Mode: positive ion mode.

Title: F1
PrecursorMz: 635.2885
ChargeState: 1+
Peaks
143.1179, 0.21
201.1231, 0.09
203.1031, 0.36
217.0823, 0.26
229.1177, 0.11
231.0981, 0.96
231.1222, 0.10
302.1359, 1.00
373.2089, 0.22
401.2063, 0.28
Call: Low-mass fragments fit 143.1179 C7H15N2O+. Retention 1.7 min.

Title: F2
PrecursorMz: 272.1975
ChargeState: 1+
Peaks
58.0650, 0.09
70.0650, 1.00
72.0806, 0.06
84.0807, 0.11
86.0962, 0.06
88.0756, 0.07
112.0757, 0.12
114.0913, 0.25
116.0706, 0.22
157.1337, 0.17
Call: Ion formula probably C13H26N3O3+. This spectrum alone may not be enough to confirm it. (p = 0.62). Retention 1.7 min.
Peak formulas, by exact mass: 58.0650 C3H8N+ | 70.0650 C4H8N+ | 72.0806 C4H10N+ | 84.0807 C5H10N+ | 86.0962 C5H12N+ | 88.0756 C4H10NO+ | 112.0757 C6H10NO+ | 114.0913 C6H12NO+ | 116.0706 C5H10NO2+ | 157.1337 C8H17N2O+

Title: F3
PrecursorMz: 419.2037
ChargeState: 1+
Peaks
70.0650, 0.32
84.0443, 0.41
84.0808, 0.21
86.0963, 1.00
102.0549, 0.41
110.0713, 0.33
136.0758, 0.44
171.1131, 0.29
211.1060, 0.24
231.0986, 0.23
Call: C17H28N6NaO5+; most likely C17H28N6O5 as [M+Na]+. No structure assigned. This ion alone may not settle the call. (p = 0.86). Retention 1.7 min.
Peak formulas, by exact mass: 70.0650 C4H8N+ | 84.0443 C4H6NO+ | 84.0808 C5H10N+ | 86.0963 C5H12N+ | 102.0549 C4H8NO2+ | 110.0713 C5H8N3+ | 136.0758 C8H10NO+ | 171.1131 C8H15N2O2+

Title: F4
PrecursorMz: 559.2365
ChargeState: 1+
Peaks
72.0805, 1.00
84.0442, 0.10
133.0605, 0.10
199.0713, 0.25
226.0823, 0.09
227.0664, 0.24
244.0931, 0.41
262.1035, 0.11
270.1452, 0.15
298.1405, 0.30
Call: Low-mass fragments fit 84.0442 C4H6NO+, 72.0805 C4H10N+. Retention 1.7 min.

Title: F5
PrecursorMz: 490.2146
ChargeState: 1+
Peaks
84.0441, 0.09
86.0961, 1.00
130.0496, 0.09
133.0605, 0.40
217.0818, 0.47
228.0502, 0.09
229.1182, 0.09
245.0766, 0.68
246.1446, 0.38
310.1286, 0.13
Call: Likely magnesium adduct ion: MgC18H34N4O10+. (p = 0.54). Retention 1.7 min.

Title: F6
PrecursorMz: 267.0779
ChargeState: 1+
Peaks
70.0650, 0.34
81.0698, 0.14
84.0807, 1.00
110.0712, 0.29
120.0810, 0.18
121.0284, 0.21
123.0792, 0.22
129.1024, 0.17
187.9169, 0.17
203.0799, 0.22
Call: Tentatively Cyclo(L-Pro-OMet), C[S+]([O-])CCC1NC(=O)C2CCCN2C1=O or a related isomer (C10H16N2O3S, [M+Na]+). Likely class: Carboxylic acids and derivatives. This ion alone may not settle the call. (p = 0.51). Retention 1.7 min.
Peak formulas, by exact mass: 70.0650 C4H8N+ | 81.0698 C6H9+ | 84.0807 C5H10N+ | 120.0810 C8H10N+ | 121.0284 C7H5O2+ | 129.1024 C6H13N2O+ | 203.0799 C9H12N2NaO2+

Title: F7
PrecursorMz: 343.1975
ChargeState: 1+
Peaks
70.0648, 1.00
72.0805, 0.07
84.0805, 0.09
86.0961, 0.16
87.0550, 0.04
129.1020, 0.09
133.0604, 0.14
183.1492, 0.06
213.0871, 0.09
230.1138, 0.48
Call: Tentatively Ile-Pro-Asn, CCC(C)C(N)C(=O)N1CCCC1C(=O)NC(CC(N)=O)C(=O)O or a related isomer (C15H26N4O5, [M+H]+). (p = 0.52). Retention 1.7 min.
Peak formulas, by exact mass: 70.0648 C4H8N+ | 72.0805 C4H10N+ | 84.0805 C5H10N+ | 86.0961 C5H12N+ | 87.0550 C3H7N2O+ | 129.1020 C6H13N2O+ | 133.0604 C4H9N2O3+ | 183.1492 C10H19N2O+ | 213.0871 C9H13N2O4+ | 230.1138 C9H16N3O4+
Candidates for C15H26N4O5 [M+H]+, with the chance of each: Leu-Pro-Asn, CC(C)CC(N)C(=O)N1CCCC1C(=O)NC(CC(N)=O)C(=O)O 0.07 | Ile-Pro-Asn, CCC(C)C(N)C(=O)N1CCCC1C(=O)NC(CC(N)=O)C(=O)O 0.04 | none of these 0.89

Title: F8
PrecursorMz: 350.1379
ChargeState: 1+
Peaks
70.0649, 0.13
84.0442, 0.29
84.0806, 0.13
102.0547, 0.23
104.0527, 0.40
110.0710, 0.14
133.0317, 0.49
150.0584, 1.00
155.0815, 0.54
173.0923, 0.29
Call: Tentatively Glu-Ala-Met, CSCCC(NC(=O)C(C)NC(=O)C(N)CCC(=O)O)C(=O)O or a related isomer (C13H23N3O6S, [M+H]+). Likely class: Polypeptides. (p = 0.64). Retention 1.7 min.
Peak formulas, by exact mass: 70.0649 C4H8N+ | 84.0442 C4H6NO+ | 84.0806 C5H10N+ | 102.0547 C4H8NO2+ | 104.0527 C4H10NS+ | 110.0710 C5H8N3+ | 133.0317 C5H9O2S+ | 150.0584 C5H12NO2S+ | 155.0815 C7H11N2O2+ | 173.0923 C7H13N2O3+
Candidates for C13H23N3O6S [M+H]+, with the chance of each: Glu-Ala-Met, CSCCC(NC(=O)C(C)NC(=O)C(N)CCC(=O)O)C(=O)O 0.64 | none of these 0.36

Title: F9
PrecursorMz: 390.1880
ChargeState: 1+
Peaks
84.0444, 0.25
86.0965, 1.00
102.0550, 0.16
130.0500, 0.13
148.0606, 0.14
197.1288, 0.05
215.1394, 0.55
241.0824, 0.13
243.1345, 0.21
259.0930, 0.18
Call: Tentatively Leu-Glu-Glu, CC(C)CC(N)C(=O)NC(CCC(=O)O)C(=O)NC(CCC(=O)O)C(=O)O or a related isomer (C16H27N3O8, [M+H]+). Likely class: Polypeptides. (p = 0.52). Retention 1.7 min.
Peak formulas, by exact mass: 84.0444 C4H6NO+ | 86.0965 C5H12N+ | 102.0550 C4H8NO2+ | 130.0500 C5H8NO3+ | 148.0606 C5H10NO4+ | 197.1288 C10H17N2O2+ | 215.1394 C10H19N2O3+ | 241.0824 C10H13N2O5+ | 243.1345 C11H19N2O4+ | 259.0930 C10H15N2O6+
Candidates for C16H27N3O8 [M+H]+, with the chance of each: Leu-Glu-Glu, CC(C)CC(N)C(=O)NC(CCC(=O)O)C(=O)NC(CCC(=O)O)C(=O)O 0.40 | Ile-Glu-Glu, CCC(C)C(N)C(=O)NC(CCC(=O)O)C(=O)NC(CCC(=O)O)C(=O)O 0.06 | none of these 0.54

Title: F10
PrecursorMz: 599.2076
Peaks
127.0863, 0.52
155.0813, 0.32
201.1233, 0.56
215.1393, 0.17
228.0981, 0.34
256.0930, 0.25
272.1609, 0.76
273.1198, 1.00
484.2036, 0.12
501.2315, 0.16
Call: Low-mass fragments fit 155.0813 C7H11N2O2+, 127.0863 C6H11N2O+. Retention 1.7 min.

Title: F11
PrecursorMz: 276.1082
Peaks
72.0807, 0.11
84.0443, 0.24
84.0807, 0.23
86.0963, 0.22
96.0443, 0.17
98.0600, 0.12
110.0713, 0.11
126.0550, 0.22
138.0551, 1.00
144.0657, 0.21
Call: Ion formula probably C11H18NO7+. (p = 0.86). Retention 1.8 min.
Peak formulas, by exact mass: 72.0807 C4H10N+ | 84.0443 C4H6NO+ | 84.0807 C5H10N+ | 86.0963 C5H12N+ | 96.0443 C5H6NO+ | 98.0600 C5H8NO+ | 126.0550 C6H8NO2+ | 138.0551 C7H8NO2+ | 144.0657 C6H10NO3+
Candidates, with the chance of each: N-Acetylmuramic Acid, CC(=O)NC1C(O)OC(CO)C(O)C1OC(C)C(=O)O as [M+H-H2O]+ 0.16 | CC(O)=NC1C2OCC(O2)C(O)C1OC(C)C(=O)O as [M+H]+ 0.07 | none of these 0.77

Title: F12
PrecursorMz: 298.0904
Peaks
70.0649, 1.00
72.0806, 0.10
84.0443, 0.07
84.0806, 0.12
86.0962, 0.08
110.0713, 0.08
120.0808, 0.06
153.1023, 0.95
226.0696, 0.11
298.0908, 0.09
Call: C11H17NNaO7+; most likely C11H17NO7 as [M+Na]+. No structure assigned. A better scan would help confirm this. (p = 0.92). Retention 1.8 min.
Peak formulas, by exact mass: 70.0649 C4H8N+ | 72.0806 C4H10N+ | 84.0443 C4H6NO+ | 84.0806 C5H10N+ | 86.0962 C5H12N+ | 120.0808 C8H10N+ | 298.0908 C11H17NNaO7+ (precursor)
Candidates for C11H17NO7 [M+Na]+, with the chance of each: CC(O)=NC1C2OCC(O2)C(O)C1OC(C)C(=O)O 0.43 | CC(=O)NC1C2COC(O2)C(O)C1OC(C)C(=O)O 0.04 | none of these 0.53

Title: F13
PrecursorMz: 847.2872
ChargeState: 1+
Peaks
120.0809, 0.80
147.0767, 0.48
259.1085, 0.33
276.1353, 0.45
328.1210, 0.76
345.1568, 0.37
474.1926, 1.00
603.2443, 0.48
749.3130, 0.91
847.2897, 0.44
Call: C32H48N8O17P+; most likely C32H47N8O17P as [M+H]+. No structure assigned. (p = 0.82). Retention 1.8 min.
Peak formulas, by exact mass: 120.0809 C8H10N+ | 147.0767 C5H11N2O3+ | 276.1353 C12H23NO4P+ | 847.2897 C32H48N8O17P+ (precursor)
Candidates for C32H47N8O17P [M+H]+, with the chance of each: NC(=O)CCC(NC(=O)C(CCC(=O)O)NC(=O)C(CCC(=O)O)NC(=O)C(COP(=O)(O)O)NC(=O)C(CCC(N)=O)NC(=O)C(N)Cc1ccccc1)C(=O)O (in silico) 0.14 | none of these 0.86

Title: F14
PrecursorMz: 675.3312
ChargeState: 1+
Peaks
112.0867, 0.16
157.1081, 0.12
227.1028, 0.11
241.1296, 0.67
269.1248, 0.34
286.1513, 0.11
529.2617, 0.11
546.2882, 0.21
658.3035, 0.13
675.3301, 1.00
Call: C27H47N8O12+; most likely C27H46N8O12 as [M+H]+. No structure assigned. Likely class: Polypeptides. (p = 0.84). Retention 1.8 min.
Peak formulas, by exact mass: 112.0867 C5H10N3+ | 157.1081 C6H13N4O+ | 227.1028 C10H15N2O4+ | 241.1296 C10H17N4O3+ | 286.1513 C11H20N5O4+ | 529.2617 C22H37N6O9+ | 546.2882 C22H40N7O9+ | 658.3035 C27H44N7O12+ | 675.3301 C27H47N8O12+ (precursor)
Candidates for C27H46N8O12 [M+H]+, with the chance of each: CCC(C)C(NC(=O)C(CCC(=O)O)NC(=O)C(N)CCCNC(=N)N)C(=O)NC(CCC(=O)O)C(=O)NC(CCC(=O)O)C(=O)O (in silico) 0.09 | CC(C)CC(NC(=O)C(CCC(=O)O)NC(=O)C(N)CCCN=C(N)N)C(=O)NC(CCC(=O)O)C(=O)NC(CCC(=O)O)C(=O)O 0.08 | none of these 0.83

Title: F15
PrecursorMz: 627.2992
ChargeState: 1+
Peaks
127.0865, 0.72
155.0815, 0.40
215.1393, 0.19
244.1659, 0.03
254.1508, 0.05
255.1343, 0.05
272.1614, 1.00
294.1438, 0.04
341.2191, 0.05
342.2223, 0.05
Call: Low-mass fragments fit 155.0815 C7H11N2O2+, 127.0865 C6H11N2O+. Retention 1.8 min.

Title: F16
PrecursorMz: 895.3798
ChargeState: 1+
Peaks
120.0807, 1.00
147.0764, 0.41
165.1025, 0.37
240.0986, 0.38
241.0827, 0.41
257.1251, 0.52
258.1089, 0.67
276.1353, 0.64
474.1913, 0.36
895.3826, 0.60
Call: Ion formula probably C37H55N10O16+. (p = 0.68). Retention 1.8 min.
Peak formulas, by exact mass: 120.0807 C8H10N+ | 147.0764 C5H11N2O3+ | 165.1025 C9H13N2O+ | 895.3826 C37H55N10O16+ (precursor)

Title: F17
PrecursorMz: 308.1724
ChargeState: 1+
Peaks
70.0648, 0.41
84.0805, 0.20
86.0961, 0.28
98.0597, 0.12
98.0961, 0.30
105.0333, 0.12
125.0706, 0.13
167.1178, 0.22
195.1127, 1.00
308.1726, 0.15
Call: C14H22N5O3+; most likely C14H21N5O3 as [M+H]+. No structure assigned. A better scan would help confirm this. (p = 0.73). Retention 1.8 min.
Peak formulas, by exact mass: 70.0648 C4H8N+ | 84.0805 C5H10N+ | 86.0961 C5H12N+ | 98.0597 C5H8NO+ | 98.0961 C6H12N+ | 105.0333 C7H5O+ | 125.0706 C6H9N2O+ | 167.1178 C9H15N2O+ | 195.1127 C10H15N2O2+ | 308.1726 C14H22N5O3+ (precursor)

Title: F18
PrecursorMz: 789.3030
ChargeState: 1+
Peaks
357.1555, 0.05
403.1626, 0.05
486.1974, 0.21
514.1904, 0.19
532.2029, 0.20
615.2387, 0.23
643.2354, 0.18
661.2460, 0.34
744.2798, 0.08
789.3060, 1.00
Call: C32H46N8NaO14+; most likely C32H46N8O14 as [M+Na]+. No structure assigned. Likely class: Polypeptides. This ion alone may not settle the call. (p = 0.90). Retention 1.8 min.
Peak formulas, by exact mass: 744.2798 C31H43N7NaO13+ | 789.3060 C32H46N8NaO14+ (precursor)

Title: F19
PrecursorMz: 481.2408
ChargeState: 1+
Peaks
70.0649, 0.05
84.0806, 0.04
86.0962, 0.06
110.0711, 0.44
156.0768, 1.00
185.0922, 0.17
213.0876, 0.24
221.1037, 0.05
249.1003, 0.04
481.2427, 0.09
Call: Ion formula probably C21H33N6O7+. (p = 0.80). Retention 1.8 min.
Peak formulas, by exact mass: 70.0649 C4H8N+ | 86.0962 C5H12N+ | 110.0711 C5H8N3+ | 156.0768 C6H10N3O2+ | 185.0922 C8H13N2O3+ | 221.1037 C10H13N4O2+ | 481.2427 C21H33N6O7+ (precursor)

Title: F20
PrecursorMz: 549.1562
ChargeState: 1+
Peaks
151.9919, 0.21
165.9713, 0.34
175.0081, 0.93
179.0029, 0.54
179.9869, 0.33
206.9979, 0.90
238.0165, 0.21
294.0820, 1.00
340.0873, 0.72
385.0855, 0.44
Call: Unknown. Retention 1.8 min.

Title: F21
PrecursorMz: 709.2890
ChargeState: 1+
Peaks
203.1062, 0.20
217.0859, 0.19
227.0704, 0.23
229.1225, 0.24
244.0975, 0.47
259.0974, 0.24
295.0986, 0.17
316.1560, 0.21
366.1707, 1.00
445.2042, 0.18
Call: Not annotated. Retention 1.8 min.

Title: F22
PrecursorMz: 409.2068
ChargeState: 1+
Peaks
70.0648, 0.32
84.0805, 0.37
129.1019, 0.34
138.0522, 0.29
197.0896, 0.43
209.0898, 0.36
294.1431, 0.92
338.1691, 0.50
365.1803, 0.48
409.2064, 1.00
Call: C17H30N4NaO6+; most likely C17H30N4O6 as [M+Na]+. No structure assigned. (p = 0.88). Retention 1.8 min.
Peak formulas, by exact mass: 70.0648 C4H8N+ | 84.0805 C5H10N+ | 129.1019 C6H13N2O+ | 138.0522 C5H9NNaO2+ | 197.0896 C7H14N2NaO3+ | 209.0898 C8H14N2NaO3+ | 294.1431 C12H21N3NaO4+ | 338.1691 C14H25N3NaO5+ | 409.2064 C17H30N4NaO6+ (precursor)
Candidates for C17H30N4O6 [M+Na]+, with the chance of each: CC(NC(=O)C1CCCN1C(=O)C(NC(=O)C(N)C(C)O)C(C)C)C(=O)O (in silico) 0.19 | CC(C)C(NC(=O)C(N)C(C)O)C(=O)N1CCCC1C(=O)N(C)CC(=O)O 0.08 | none of these 0.73

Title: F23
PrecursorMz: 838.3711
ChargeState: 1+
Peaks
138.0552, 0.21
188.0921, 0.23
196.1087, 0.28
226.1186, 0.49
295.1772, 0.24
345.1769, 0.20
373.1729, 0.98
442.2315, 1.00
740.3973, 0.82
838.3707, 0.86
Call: Ion formula probably C38H56N5O16+. This ion alone may not settle the call. (p = 0.53). Retention 1.8 min.
Peak formulas, by exact mass: 138.0552 C7H8NO2+ | 196.1087 C9H14N3O2+ | 226.1186 C10H16N3O3+ | 295.1772 C14H23N4O3+ | 345.1769 C14H25N4O6+ | 838.3707 C38H56N5O16+ (precursor)

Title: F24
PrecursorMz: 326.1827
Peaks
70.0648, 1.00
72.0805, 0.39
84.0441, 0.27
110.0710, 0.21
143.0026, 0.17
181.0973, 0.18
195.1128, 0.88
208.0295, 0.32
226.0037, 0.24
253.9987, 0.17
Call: Ion formula probably C14H24N5O4+. (p = 0.51). Retention 1.9 min.
Peak formulas, by exact mass: 70.0648 C4H8N+ | 72.0805 C4H10N+ | 84.0441 C4H6NO+ | 110.0710 C5H8N3+ | 181.0973 C9H13N2O2+ | 195.1128 C10H15N2O2+

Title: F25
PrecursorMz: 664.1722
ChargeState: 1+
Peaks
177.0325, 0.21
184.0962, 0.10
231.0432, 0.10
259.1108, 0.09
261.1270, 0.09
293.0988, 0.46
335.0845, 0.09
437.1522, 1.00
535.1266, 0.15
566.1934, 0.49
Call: Losses from the precursor: H3PO4 to 566.1934, C5H7NO3 to 535.1266. Retention 1.9 min.

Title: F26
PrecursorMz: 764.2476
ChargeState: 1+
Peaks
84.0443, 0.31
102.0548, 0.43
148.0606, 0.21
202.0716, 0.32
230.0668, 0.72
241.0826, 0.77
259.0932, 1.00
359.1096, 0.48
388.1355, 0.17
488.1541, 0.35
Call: Low-mass fragments fit 148.0606 C5H10NO4+, 102.0548 C4H8NO2+, 84.0443 C4H6NO+. Commonly read as 84.0443 (glutamate or glutamine fragment), though other structures fit. Retention 1.9 min.

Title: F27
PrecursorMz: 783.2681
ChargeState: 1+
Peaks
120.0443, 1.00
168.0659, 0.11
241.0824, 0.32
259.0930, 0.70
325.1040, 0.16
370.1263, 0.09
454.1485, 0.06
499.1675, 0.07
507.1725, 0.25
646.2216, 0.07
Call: Low-mass fragments fit 168.0659 C8H10NO3+. Retention 1.9 min.

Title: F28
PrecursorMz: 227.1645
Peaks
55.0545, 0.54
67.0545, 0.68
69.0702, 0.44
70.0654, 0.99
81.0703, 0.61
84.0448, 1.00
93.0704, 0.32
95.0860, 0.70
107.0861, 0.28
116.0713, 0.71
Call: Low-mass fragments fit 107.0861 C8H11+, 95.0860 C7H11+, 93.0704 C7H9+, 81.0703 C6H9+, 69.0702 C5H9+, 67.0545 C5H7+, 55.0545 C4H7+. Retention 1.9 min.

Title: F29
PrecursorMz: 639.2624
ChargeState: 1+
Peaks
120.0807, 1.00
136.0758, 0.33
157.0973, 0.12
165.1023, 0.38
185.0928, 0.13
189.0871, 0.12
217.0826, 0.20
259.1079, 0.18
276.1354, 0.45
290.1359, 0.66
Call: Low-mass fragments fit 165.1023 C9H13N2O+, 157.0973 C7H13N2O2+, 136.0758 C8H10NO+, 120.0807 C8H10N+. Commonly read as 136.0758 (tyrosine immonium), 120.0807 (phenylalanine immonium), though other structures fit. Candidate ion formulas, none certain: C26H43N2O16+ 0.13. Retention 1.9 min.

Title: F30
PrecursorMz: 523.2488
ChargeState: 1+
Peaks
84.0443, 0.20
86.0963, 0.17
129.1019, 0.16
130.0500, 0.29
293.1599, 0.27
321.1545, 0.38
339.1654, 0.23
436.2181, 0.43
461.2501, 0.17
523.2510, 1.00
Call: C21H36N6NaO8+; most likely C21H36N6O8 as [M+Na]+. No structure assigned. Likely class: Polypeptides. A better scan would help confirm this. (p = 0.90). Retention 1.9 min.
Peak formulas, by exact mass: 84.0443 C4H6NO+ | 86.0963 C5H12N+ | 129.1019 C6H13N2O+ | 130.0500 C5H8NO3+ | 339.1654 C15H23N4O5+ | 523.2510 C21H36N6NaO8+ (precursor)

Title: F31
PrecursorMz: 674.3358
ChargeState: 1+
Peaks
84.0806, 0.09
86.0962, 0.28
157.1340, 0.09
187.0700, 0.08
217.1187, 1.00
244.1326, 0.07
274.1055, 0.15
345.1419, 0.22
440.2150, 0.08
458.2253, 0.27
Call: Low-mass fragments fit 157.1340 C8H17N2O+, 86.0962 C5H12N+, 84.0806 C5H10N+. Commonly read as 86.0962 (leucine or isoleucine immonium), though other structures fit. Retention 2.0 min.

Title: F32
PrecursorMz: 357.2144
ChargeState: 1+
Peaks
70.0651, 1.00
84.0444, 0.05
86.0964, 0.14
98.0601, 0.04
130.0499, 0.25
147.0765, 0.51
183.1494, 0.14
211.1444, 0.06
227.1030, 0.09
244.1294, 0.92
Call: Tentatively Ile-Pro-Gln, CCC(C)C(N)C(=O)N1CCCC1C(=O)NC(CCC(N)=O)C(=O)O or a related isomer (C16H28N4O5, [M+H]+). (p = 0.53). Retention 2.0 min.
Peak formulas, by exact mass: 70.0651 C4H8N+ | 84.0444 C4H6NO+ | 86.0964 C5H12N+ | 98.0601 C5H8NO+ | 130.0499 C5H8NO3+ | 147.0765 C5H11N2O3+ | 183.1494 C10H19N2O+ | 211.1444 C11H19N2O2+ | 227.1030 C10H15N2O4+ | 244.1294 C10H18N3O4+
Candidates for C16H28N4O5 [M+H]+, with the chance of each: Leu-Pro-Gln, CC(C)CC(N)C(=O)N1CCCC1C(=O)NC(CCC(N)=O)C(=O)O 0.24 | Ile-Pro-Gln, CCC(C)C(N)C(=O)N1CCCC1C(=O)NC(CCC(N)=O)C(=O)O 0.15 | none of these 0.61

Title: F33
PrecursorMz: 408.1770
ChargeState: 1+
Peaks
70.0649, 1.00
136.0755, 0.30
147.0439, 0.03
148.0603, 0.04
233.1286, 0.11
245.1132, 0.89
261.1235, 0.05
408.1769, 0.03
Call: [M+H]+ of C19H25N3O7; probably Tyr-Pro-Glu, NC(Cc1ccc(O)cc1)C(=O)N1CCCC1C(=O)NC(CCC(=O)O)C(=O)O or a near isomer. Likely class: Polypeptides. (p = 0.77). Retention 2.0 min.
Peak formulas, by exact mass: 70.0649 C4H8N+ | 136.0755 C8H10NO+ | 148.0603 C5H10NO4+ | 233.1286 C13H17N2O2+ | 245.1132 C10H17N2O5+ | 261.1235 C14H17N2O3+ | 408.1769 C19H26N3O7+ (precursor)
Candidates for C19H25N3O7 [M+H]+, with the chance of each: Tyr-Pro-Glu, NC(Cc1ccc(O)cc1)C(=O)N1CCCC1C(=O)NC(CCC(=O)O)C(=O)O 0.77 | none of these 0.23

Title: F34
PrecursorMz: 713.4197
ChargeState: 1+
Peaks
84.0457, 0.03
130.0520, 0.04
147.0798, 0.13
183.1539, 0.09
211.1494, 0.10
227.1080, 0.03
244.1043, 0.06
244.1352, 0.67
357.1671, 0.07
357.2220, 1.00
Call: C32H57N8O10+; most likely C16H28N4O5 as [2M+H]+. No structure assigned. This ion alone may not settle the call. (p = 0.82). Retention 2.0 min.
Peak formulas, by exact mass: 147.0798 C10H11O+ | 244.1043 C8H14N5O4+ | 357.1671 C17H21N6O3+

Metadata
Sample origin: Escherichia coli
Instrument: Orbitrap ID-X
Run details: medium: LB; method: Orbitrap ID-X LC-MS/MS; extract: methanol pellet extraction
Project: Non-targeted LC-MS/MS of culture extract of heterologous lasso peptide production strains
